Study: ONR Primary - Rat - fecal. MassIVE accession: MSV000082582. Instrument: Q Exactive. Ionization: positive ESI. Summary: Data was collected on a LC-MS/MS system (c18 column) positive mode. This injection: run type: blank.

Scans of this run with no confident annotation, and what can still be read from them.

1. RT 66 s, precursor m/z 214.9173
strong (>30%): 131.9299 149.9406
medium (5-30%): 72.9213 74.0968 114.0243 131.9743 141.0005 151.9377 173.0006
Likely inorganic or metal-containing ion. Estimated probability 0.80.

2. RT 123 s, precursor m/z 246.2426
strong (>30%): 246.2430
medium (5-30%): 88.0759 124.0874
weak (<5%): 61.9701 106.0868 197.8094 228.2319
Composition C14H32NO2+; not identified further. Likely class: Fatty Acyls. Estimated probability 0.99.
Peak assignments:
228.2319 = C14H30NO+ (loss of H2O)
246.2430 = C14H32NO2+ (precursor)

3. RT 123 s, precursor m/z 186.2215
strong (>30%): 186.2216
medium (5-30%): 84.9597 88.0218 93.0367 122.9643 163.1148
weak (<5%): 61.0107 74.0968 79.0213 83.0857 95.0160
Tentative composition C12H28N+. This spectrum alone may not be enough to confirm it.

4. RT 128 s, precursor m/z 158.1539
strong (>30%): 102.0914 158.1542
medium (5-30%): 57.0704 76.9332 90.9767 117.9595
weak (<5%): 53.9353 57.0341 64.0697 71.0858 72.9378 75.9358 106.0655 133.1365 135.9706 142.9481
C9H20NO+; most likely C9H19NO as [M+H]+. No structure assigned. A better scan would help confirm this. Estimated probability 0.74.
Peak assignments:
57.0341 = C3H5O+
57.0704 = C4H9+
71.0858 = C5H11+ (loss of C4H9NO)
102.0914 = C5H12NO+ (loss of C4H8)
158.1542 = C9H20NO+ (precursor)

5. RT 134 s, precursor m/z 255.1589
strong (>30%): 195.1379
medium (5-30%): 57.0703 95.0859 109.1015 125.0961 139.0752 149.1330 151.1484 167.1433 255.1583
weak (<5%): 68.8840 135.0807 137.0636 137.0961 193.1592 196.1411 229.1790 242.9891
C14H23O4+; most likely C14H22O4 as [M+H]+. No structure assigned. Estimated probability 0.89.
Peak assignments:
57.0703 = C4H9+
95.0859 = C7H11+
109.1015 = C8H13+
125.0961 = C8H13O+
135.0807 = C9H11O+
137.0961 = C9H13O+
139.0752 = C8H11O2+
149.1330 = C11H17+
151.1484 = C11H19+
167.1433 = C11H19O+ (loss of C3H4O3)
195.1379 = C12H19O2+ (loss of C2H4O2)
255.1583 = C14H23O4+ (precursor)

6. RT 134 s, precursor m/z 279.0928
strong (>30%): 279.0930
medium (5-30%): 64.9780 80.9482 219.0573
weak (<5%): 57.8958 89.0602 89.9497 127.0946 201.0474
Tentative composition C18H16OP+.

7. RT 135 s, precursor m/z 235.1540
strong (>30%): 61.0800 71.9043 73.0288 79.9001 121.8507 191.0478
Tentative composition C11H23O5+.

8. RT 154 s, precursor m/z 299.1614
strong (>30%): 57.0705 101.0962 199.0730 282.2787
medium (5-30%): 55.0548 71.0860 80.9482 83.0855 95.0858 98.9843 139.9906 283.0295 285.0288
Likely Bis(2-butoxyethyl) hydrogen phosphate, CCCCOCCOP(=O)(O)OCCOCCCC (C12H27O6P, [M+H]+). Likely class: Organic phosphoric acids and derivatives. Estimated probability 0.82.
Ranked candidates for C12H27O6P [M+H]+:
Bis(2-butoxyethyl) hydrogen phosphate, CCCCOCCOP(=O)(O)OCCOCCCC, p=0.82
bis[2-(2-methylpropoxy)ethyl] hydrogen phosphate, CC(C)COCCOP(=O)(O)OCCOCC(C)C, p=0.05
none of these, p=0.13
Peak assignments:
55.0548 = C4H7+
57.0705 = C4H9+ from *CCCC
71.0860 = C5H11+
83.0855 = C6H11+
95.0858 = C7H11+
98.9843 = H4O4P+
101.0962 = C6H13O+ from *CCOCCCC
199.0730 = C6H16O5P+ from *OP(=O)(O)OCCOCCCC

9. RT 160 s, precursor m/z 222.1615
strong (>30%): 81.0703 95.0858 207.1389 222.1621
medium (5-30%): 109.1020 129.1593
No confident match or formula.

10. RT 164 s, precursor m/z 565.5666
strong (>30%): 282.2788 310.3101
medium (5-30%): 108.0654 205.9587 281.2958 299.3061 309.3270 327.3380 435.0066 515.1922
Tentatively N-[2-(hexadecanoylamino)ethyl]octadecanamide, CCCCCCCCCCCCCCCCCC(=O)NCCNC(=O)CCCCCCCCCCCCCCC or a related isomer (C36H72N2O2, [M+H]+). Likely class: Fatty Acyls. Estimated probability 0.52.
Ranked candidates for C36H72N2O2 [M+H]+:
N-[2-(hexadecanoylamino)ethyl]octadecanamide, CCCCCCCCCCCCCCCCCC(=O)NCCNC(=O)CCCCCCCCCCCCCCC, p=0.43
none of these, p=0.57
Peak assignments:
281.2958 = C18H37N2+
282.2788 = C18H36NO+
299.3061 = C18H39N2O+
309.3270 = C20H41N2+
310.3101 = C20H40NO+
327.3380 = C20H43N2O+

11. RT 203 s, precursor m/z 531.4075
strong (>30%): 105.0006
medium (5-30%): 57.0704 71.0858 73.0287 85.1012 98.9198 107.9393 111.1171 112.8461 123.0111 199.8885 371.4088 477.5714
[M+H]+ of C30H58O5S; probably CCCCCCCCCCCCOC(=O)CCSCCC(=O)OCCCCCCC(O)CCCCC or a near isomer. Estimated probability 0.83.
Ranked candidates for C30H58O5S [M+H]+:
Didodecyl 3,3'-sulphinylbispropionate, CCCCCCCCCCCCOC(=O)CC[S+]([O-])CCC(=O)OCCCCCCCCCCCC, p=0.30
CCCCCCCCCCCCOC(=O)CCSCCC(=O)OCCCCCCC(O)CCCCC, p=0.05
CCCCCCCCCCCCOC(=O)CCSCC(O)C(=O)OCCCCCCCCCCCC, p=0.04
CC(C)CCCCCCCCCOC(=O)CC[S+]([O-])CCC(=O)OCCCCCCCCCC(C)C (in silico), p=0.03
CCCCCCCCCCCCOC(=O)CCSCCC(=O)OCCCCCCCCCCCCO (in silico), p=0.03
none of these, p=0.55
Peak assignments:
57.0704 = C4H9+
71.0858 = C5H11+
73.0287 = C3H5O2+
85.1012 = C6H13+
105.0006 = C3H5O2S+
111.1171 = C8H15+
123.0111 = C3H7O3S+

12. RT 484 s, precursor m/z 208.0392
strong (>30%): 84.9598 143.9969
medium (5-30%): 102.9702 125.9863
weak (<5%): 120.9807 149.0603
Reads as calcium adduct ion (CaC7H10N3O2+). Estimated probability 0.80.

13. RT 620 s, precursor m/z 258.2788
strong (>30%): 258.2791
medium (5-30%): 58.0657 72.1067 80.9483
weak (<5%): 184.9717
Tentative composition C16H36NO+.

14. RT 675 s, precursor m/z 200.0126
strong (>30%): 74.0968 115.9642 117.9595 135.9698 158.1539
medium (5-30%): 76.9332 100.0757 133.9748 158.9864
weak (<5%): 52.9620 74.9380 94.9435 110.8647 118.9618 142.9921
Likely inorganic or metal-containing ion. Estimated probability 0.80.

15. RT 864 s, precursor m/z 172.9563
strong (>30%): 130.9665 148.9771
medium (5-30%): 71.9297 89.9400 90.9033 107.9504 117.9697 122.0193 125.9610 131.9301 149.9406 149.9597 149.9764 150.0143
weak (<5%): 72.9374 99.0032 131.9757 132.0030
Likely inorganic or metal-containing ion. Estimated probability 0.80.
